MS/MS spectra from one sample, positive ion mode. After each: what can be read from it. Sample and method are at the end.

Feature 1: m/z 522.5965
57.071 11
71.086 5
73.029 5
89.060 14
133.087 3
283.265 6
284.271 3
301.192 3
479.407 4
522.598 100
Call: Ion formula C36H76N+; adduct and structure open. RT = 346 s

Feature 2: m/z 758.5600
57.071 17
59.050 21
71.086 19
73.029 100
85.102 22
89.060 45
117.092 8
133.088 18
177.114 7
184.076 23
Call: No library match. No confident formula. RT = 346 s

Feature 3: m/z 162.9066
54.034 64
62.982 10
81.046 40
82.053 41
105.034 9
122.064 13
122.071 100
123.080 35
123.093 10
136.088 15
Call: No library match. No confident formula. RT = 346 s

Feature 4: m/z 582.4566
57.071 25 C4H9+
71.086 26 C5H11+
73.029 100 C3H5O2+
83.086 6 C6H11+
85.097 5
85.101 30 C6H13+
89.060 78 C4H9O2+
133.086 50 C6H13O3+
177.114 5
327.203 9 C14H31O8+
Call: Likely formula C30H60O9 ([M+NH4]+, ion C30H64NO9+). RT = 348 s

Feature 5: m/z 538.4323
57.070 35 C4H9+
71.086 34 C5H11+
73.029 68 C3H5O2+
85.102 17 C6H13+
89.060 100
90.977 6
133.086 51
177.114 15
283.179 21
493.417 14
Call: Tentative composition C28H60NO8+. RT = 348 s

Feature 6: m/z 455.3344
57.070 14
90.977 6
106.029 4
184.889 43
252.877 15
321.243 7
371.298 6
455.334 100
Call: Ion formula C24H48NaO6+; adduct and structure open. Another ion of the same compound would help confirm this. RT = 350 s

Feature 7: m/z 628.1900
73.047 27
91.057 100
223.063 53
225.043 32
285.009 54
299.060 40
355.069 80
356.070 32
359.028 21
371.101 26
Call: Reads as siloxane background ion. RT = 347 s

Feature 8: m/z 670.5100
57.071 23 C4H9+
59.050 6 C3H7O+
71.086 32 C5H11+
73.029 100 C3H5O2+
85.102 21 C6H13+
89.060 70 C4H9O2+
117.092 9 C6H13O2+
133.088 26
198.179 6
447.354 9
Call: Tentative composition C34H72NO11+. RT = 347 s

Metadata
MS platform: Q Exactive
Sample: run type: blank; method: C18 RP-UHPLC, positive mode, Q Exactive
Data set: ONR HumanStudy
MassIVE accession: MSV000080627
